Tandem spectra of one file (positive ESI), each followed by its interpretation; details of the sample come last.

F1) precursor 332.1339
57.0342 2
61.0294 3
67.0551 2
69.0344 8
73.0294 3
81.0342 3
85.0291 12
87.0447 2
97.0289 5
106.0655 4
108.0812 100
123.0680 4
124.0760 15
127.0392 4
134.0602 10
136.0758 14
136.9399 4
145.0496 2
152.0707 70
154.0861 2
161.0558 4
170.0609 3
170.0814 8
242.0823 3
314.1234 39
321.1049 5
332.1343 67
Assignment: [M+H]+ of C14H21NO8; a weak lead is Pyridoxine + O-Hex, Cc1ncc(COC2OC(CO)C(O)C(O)C2O)c(CO)c1O or something close to it. Likely class: Pyridines and derivatives. (p = 0.68). CE 27.5.
Peak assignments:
- 69.0344: C4H5O+
- 85.0291: C4H5O2+
- 97.0289: C5H5O2+
- 108.0812: C7H10N+
- 124.0760: C7H10NO+
- 127.0392: C6H7O3+
- 134.0602: C8H8NO+
- 136.0758: C8H10NO+
- 152.0707: C8H10NO2+
- 170.0814: C8H12NO3+
- 314.1234: C14H20NO7+ loss of H2O
- 332.1343: C14H22NO8+ precursor
Ranked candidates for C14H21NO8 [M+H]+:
- Pyridoxine + O-Hex, Cc1ncc(COC2OC(CO)C(O)C(O)C2O)c(CO)c1O: 24%
- Cc1ncc(COCC2OC(O)C(O)C(O)C2O)c(CO)c1O: 6%
- Cc1ncc(COC2(CO)OC(CO)C(O)C2O)c(CO)c1O: 4%
- something else: 66%

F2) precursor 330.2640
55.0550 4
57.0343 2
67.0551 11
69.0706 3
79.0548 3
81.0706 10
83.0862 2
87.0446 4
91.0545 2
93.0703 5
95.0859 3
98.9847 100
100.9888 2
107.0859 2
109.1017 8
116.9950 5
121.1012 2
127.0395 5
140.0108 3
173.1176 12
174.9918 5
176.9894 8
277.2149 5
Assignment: C18H36NO4+; most likely C18H32O4 as [M+NH4]+. No structure assigned. Some main peaks are unassigned, so the spectrum may be mixed. CE 27.5.

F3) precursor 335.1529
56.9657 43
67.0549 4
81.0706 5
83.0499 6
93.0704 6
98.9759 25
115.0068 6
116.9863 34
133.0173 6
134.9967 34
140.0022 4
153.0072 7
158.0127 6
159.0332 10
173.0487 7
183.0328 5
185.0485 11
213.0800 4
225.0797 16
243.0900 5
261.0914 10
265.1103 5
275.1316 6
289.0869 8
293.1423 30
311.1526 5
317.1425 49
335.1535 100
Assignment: Mass differences fit H2O to 317.1425, C2H2O to 293.1423, C2H4O2 to 275.1316. Fragments with one fitting formula: 93.0704 C7H9+, 81.0706 C6H9+, 67.0549 C5H7+. No formula scored well. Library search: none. CE 27.5.

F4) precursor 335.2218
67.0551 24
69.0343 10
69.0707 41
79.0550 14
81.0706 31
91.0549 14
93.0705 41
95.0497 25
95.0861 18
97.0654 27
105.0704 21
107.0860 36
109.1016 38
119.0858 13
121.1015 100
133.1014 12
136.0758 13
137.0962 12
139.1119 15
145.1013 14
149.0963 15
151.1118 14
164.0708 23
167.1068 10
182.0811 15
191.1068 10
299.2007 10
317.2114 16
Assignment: C20H31O4+; most likely C20H30O4 as [M+H]+. No structure assigned. (p = 0.84). CE 27.5.
Peak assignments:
- 67.0551: C5H7+
- 69.0343: C4H5O+
- 69.0707: C5H9+
- 79.0550: C6H7+
- 81.0706: C6H9+
- 91.0549: C7H7+
- 93.0705: C7H9+
- 95.0497: C6H7O+
- 95.0861: C7H11+
- 97.0654: C6H9O+
- 105.0704: C8H9+
- 107.0860: C8H11+
- 109.1016: C8H13+
- 119.0858: C9H11+
- 121.1015: C9H13+
- 133.1014: C10H13+
- 137.0962: C9H13O+
- 139.1119: C9H15O+
- 145.1013: C11H13+
- 149.0963: C10H13O+
- 151.1118: C10H15O+
- 167.1068: C10H15O2+
- 191.1068: C12H15O2+
- 299.2007: C20H27O2+ loss of 2 H2O
- 317.2114: C20H29O3+ loss of H2O
Ranked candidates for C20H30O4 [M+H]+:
- CC(C)=CCC(=O)C(C)CCCC1(C)OCC(=CC=O)CCC1=O: 21%
- something else: 79%

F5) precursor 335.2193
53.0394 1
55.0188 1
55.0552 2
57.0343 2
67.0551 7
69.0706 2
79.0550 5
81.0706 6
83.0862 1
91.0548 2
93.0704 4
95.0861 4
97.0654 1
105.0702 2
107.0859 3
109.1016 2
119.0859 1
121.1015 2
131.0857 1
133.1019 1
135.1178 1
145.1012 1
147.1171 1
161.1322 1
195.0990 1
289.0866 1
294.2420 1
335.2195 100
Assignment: C18H32NaO4+; most likely C18H32O4 as [M+Na]+. No structure assigned. (p = 0.75). CE 27.5.
Peak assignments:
- 53.0394: C4H5+
- 55.0188: C3H3O+
- 55.0552: C4H7+
- 57.0343: C3H5O+
- 67.0551: C5H7+
- 69.0706: C5H9+
- 79.0550: C6H7+
- 81.0706: C6H9+
- 83.0862: C6H11+
- 91.0548: C7H7+
- 93.0704: C7H9+
- 95.0861: C7H11+
- 97.0654: C6H9O+
- 105.0702: C8H9+
- 107.0859: C8H11+
- 109.1016: C8H13+
- 119.0859: C9H11+
- 121.1015: C9H13+
- 131.0857: C10H11+
- 133.1019: C10H13+
- 135.1178: C10H15+
- 145.1012: C11H13+
- 147.1171: C11H15+
- 161.1322: C12H17+
- 195.0990: C9H16NaO3+
- 335.2195: C18H32NaO4+ precursor

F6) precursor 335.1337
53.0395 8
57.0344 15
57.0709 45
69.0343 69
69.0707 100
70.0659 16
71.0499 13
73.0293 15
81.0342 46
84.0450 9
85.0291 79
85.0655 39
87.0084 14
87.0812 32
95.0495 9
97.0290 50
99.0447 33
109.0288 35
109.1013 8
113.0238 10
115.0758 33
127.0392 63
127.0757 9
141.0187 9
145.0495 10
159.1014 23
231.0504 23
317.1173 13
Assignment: Mass differences fit C6H8O6 to 159.1014. Fragments with one fitting formula: 141.0187 C6H5O4+, 127.0757 C7H11O2+, 127.0392 C6H7O3+, 115.0758 C6H11O2+, 113.0238 C5H5O3+, 109.1013 C8H13+, 109.0288 C6H5O2+, 99.0447 C5H7O2+, 97.0290 C5H5O2+, 95.0495 C6H7O+, 87.0812 C5H11O+, 87.0084 C3H3O3+, 85.0655 C5H9O+, 85.0291 C4H5O2+, 84.0450 C4H6NO+, 81.0342 C5H5O+, 71.0499 C4H7O+. No formula scored well. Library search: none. CE 27.5.

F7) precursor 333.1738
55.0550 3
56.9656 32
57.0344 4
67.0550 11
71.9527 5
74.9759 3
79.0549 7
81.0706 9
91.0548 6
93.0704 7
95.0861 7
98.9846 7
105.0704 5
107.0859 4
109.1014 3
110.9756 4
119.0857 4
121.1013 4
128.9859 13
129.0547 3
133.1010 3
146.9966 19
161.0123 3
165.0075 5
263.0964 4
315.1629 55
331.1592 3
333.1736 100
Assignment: Probably not a sample metabolite as such: calcium adduct ion, CaC18H29O3+. (p = 0.52). CE 27.5.

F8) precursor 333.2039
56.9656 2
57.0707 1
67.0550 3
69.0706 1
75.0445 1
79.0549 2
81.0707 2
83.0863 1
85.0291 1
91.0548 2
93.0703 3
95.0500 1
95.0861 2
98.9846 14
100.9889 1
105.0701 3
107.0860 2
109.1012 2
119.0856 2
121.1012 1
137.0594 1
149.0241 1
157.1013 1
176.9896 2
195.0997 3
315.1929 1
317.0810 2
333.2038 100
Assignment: C18H30NaO4+; most likely C18H30O4 as [M+Na]+. No structure assigned. (p = 0.86). CE 27.5.
Peak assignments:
- 57.0707: C4H9+
- 67.0550: C5H7+
- 69.0706: C5H9+
- 75.0445: C3H7O2+
- 79.0549: C6H7+
- 81.0707: C6H9+
- 83.0863: C6H11+
- 85.0291: C4H5O2+
- 91.0548: C7H7+
- 93.0703: C7H9+
- 95.0500: C6H7O+
- 95.0861: C7H11+
- 105.0701: C8H9+
- 107.0860: C8H11+
- 109.1012: C8H13+
- 119.0856: C9H11+
- 121.1012: C9H13+
- 137.0594: C8H9O2+
- 157.1013: C12H13+
- 195.0997: C9H16NaO3+
- 315.1929: C18H28NaO3+ loss of H2O
- 333.2038: C18H30NaO4+ precursor

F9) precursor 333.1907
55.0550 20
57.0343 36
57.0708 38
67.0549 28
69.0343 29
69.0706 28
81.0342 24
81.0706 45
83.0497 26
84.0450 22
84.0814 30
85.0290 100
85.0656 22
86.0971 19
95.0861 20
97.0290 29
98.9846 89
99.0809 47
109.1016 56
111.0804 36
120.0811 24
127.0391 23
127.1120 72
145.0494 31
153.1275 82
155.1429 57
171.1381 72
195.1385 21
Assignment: Mass differences fit C6H10O5 to 171.1381, C6H12O6 to 153.1275. Fragments with one fitting formula: 171.1381 C10H19O2+, 153.1275 C10H17O+, 127.1120 C8H15O+, 127.0391 C6H7O3+, 120.0811 C8H10N+, 111.0804 C7H11O+, 109.1016 C8H13+, 99.0809 C6H11O+, 97.0290 C5H5O2+, 95.0861 C7H11+, 86.0971 C5H12N+, 85.0656 C5H9O+, 85.0290 C4H5O2+, 84.0814 C5H10N+, 84.0450 C4H6NO+, 83.0497 C5H7O+, 81.0706 C6H9+, 81.0342 C5H5O+, 69.0706 C5H9+, 67.0549 C5H7+. No formula scored well. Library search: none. CE 27.5.

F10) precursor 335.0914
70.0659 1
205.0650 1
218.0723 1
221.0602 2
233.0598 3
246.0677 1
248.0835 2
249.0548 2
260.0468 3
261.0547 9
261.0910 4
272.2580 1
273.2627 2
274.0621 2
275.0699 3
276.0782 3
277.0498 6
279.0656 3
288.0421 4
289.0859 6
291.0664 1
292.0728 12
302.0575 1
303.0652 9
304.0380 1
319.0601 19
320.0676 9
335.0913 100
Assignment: C20H15O5+; most likely C20H14O5 as [M+H]+. No structure assigned. (p = 0.82). CE 27.5.
Peak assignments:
- 205.0650: C15H9O+
- 221.0602: C15H9O2+
- 233.0598: C16H9O2+
- 249.0548: C16H9O3+ loss of C4H6O2
- 261.0547: C17H9O3+ loss of C3H6O2
- 261.0910: C18H13O2+ loss of C2H2O3
- 275.0699: C18H11O3+ loss of C2H4O2
- 276.0782: C18H12O3+•
- 277.0498: C17H9O4+ loss of C3H6O
- 279.0656: C17H11O4+ loss of C3H4O
- 289.0859: C19H13O3+ loss of CH2O2
- 291.0664: C18H11O4+ loss of C2H4O
- 292.0728: C18H12O4+•
- 303.0652: C19H11O4+ loss of CH4O
- 319.0601: C19H11O5+ loss of CH4
- 320.0676: C19H12O5+•
- 335.0913: C20H15O5+ precursor

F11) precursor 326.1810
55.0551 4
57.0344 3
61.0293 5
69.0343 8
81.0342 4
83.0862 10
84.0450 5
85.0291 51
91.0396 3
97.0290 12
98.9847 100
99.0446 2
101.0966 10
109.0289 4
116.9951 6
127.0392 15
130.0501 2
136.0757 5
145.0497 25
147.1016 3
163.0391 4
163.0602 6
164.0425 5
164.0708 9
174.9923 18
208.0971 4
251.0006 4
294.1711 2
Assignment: C13H28NO8+; most likely C13H24O8 as [M+NH4]+. No structure assigned. Some main peaks are unassigned, so the spectrum may be mixed. CE 27.5.

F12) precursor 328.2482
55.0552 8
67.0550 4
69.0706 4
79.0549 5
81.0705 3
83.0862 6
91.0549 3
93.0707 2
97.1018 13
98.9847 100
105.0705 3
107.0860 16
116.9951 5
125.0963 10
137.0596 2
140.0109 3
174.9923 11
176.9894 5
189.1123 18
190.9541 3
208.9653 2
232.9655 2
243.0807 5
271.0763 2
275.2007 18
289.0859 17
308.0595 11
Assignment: Ion formula C18H34NO4+; adduct and structure open. Some main peaks are unassigned, so the spectrum may be mixed. CE 27.5.

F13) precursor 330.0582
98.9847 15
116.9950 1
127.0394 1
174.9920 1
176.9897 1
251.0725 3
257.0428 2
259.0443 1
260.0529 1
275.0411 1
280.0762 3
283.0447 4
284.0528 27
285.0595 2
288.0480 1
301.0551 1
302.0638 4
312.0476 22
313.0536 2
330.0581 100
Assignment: Mass differences fit H2O to 312.0476, CO to 302.0638, CH2O2 to 284.0528. No formula scored well. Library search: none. CE 27.5.

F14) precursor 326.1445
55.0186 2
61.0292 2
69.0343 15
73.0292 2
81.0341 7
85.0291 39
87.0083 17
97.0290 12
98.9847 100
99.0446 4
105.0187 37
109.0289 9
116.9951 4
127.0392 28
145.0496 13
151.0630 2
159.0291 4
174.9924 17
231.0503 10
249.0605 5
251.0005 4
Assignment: C12H24NO9+; most likely C12H20O9 as [M+NH4]+. No structure assigned. (p = 0.99). CE 27.5.
Peak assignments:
- 69.0343: C4H5O+
- 81.0341: C5H5O+
- 85.0291: C4H5O2+
- 87.0083: C3H3O3+
- 97.0290: C5H5O2+
- 99.0446: C5H7O2+
- 105.0187: C3H5O4+
- 109.0289: C6H5O2+
- 127.0392: C6H7O3+
- 145.0496: C6H9O4+
- 231.0503: C9H11O7+ loss of C3H13NO2
- 249.0605: C9H13O8+ loss of C3H11NO
Ranked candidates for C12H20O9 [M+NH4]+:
- CC(C)OC1OC(COC(=O)CC(=O)O)C(O)C(O)C1O (in silico): 15%
- CCCOC1OC(COC(=O)CC(=O)O)C(O)C(O)C1O (in silico): 6%
- something else: 79%

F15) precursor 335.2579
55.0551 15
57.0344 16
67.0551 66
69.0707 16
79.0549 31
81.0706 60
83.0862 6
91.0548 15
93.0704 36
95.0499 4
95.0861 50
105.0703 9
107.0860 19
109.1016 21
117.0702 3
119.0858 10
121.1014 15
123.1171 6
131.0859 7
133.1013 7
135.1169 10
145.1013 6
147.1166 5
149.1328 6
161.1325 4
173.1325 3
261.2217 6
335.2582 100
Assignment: A weak lead: MG 18:3, C21H36O4, [M+H-H2O]+. (p = 0.60). CE 27.5.
Peak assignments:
- 55.0551: C4H7+
- 57.0344: C3H5O+
- 67.0551: C5H7+
- 69.0707: C5H9+
- 79.0549: C6H7+
- 81.0706: C6H9+
- 83.0862: C6H11+
- 91.0548: C7H7+
- 93.0704: C7H9+
- 95.0499: C6H7O+
- 95.0861: C7H11+
- 105.0703: C8H9+
- 107.0860: C8H11+
- 109.1016: C8H13+
- 117.0702: C9H9+
- 119.0858: C9H11+
- 121.1014: C9H13+
- 123.1171: C9H15+
- 131.0859: C10H11+
- 133.1013: C10H13+
- 135.1169: C10H15+
- 145.1013: C11H13+
- 147.1166: C11H15+
- 149.1328: C11H17+
- 161.1325: C12H17+
- 173.1325: C13H17+
- 261.2217: C18H29O+ loss of C3H6O2
- 335.2582: C21H35O3+ precursor

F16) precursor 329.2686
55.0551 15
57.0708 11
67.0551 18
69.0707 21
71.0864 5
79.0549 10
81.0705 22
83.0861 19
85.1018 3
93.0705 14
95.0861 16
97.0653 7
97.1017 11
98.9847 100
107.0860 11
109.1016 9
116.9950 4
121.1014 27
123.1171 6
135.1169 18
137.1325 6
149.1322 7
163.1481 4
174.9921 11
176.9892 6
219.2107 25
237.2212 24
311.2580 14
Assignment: Ion formula C19H37O4+; adduct and structure open. Likely class: Glycerolipids. (p = 1.00). CE 27.5.
Peak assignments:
- 55.0551: C4H7+
- 57.0708: C4H9+
- 67.0551: C5H7+
- 69.0707: C5H9+
- 71.0864: C5H11+
- 79.0549: C6H7+
- 81.0705: C6H9+
- 83.0861: C6H11+
- 93.0705: C7H9+
- 95.0861: C7H11+
- 97.0653: C6H9O+
- 97.1017: C7H13+
- 107.0860: C8H11+
- 109.1016: C8H13+
- 121.1014: C9H13+
- 123.1171: C9H15+
- 135.1169: C10H15+
- 137.1325: C10H17+
- 149.1322: C11H17+
- 219.2107: C16H27+
- 237.2212: C16H29O+ loss of C3H8O3
- 311.2580: C19H35O3+ loss of H2O

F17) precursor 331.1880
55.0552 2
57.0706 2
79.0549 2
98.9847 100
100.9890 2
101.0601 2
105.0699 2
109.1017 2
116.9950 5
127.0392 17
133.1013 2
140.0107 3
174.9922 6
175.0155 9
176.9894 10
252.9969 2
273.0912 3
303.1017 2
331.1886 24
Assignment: Fragments with one fitting formula: 127.0392 C6H7O3+. Candidate ion formulas, none certain: C18H28NaO4+ (68% of fragment height). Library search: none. CE 27.5.

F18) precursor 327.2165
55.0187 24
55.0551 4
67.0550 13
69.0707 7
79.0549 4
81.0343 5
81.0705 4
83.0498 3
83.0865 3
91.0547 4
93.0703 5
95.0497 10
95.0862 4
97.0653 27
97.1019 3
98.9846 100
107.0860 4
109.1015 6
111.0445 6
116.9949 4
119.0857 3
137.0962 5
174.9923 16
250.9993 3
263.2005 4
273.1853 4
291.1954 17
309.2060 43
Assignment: Ion formula C18H31O5+; adduct and structure open. (p = 0.97). CE 27.5.
Peak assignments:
- 55.0187: C3H3O+
- 55.0551: C4H7+
- 67.0550: C5H7+
- 69.0707: C5H9+
- 81.0343: C5H5O+
- 81.0705: C6H9+
- 93.0703: C7H9+
- 95.0497: C6H7O+
- 97.0653: C6H9O+
- 109.1015: C8H13+
- 111.0445: C6H7O2+
- 137.0962: C9H13O+
- 263.2005: C17H27O2+ loss of CH2O2 + H2O
- 291.1954: C18H27O3+ loss of 2 H2O
- 309.2060: C18H29O4+ loss of H2O

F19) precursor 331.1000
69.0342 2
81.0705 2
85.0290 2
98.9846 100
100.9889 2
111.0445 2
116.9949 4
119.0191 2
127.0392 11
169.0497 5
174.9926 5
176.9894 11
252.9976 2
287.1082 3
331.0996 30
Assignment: Fragments with one fitting formula: 127.0392 C6H7O3+. Candidate ion formulas, none certain: C12H20NaO9+ (63% of fragment height). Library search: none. CE 27.5.

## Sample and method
Study organism: Musa balbisiana
Mass spectrometer: Q Exactive
Dataset: Reference metabolome of Musa balbisiana, several tissues, redundant spectra removed
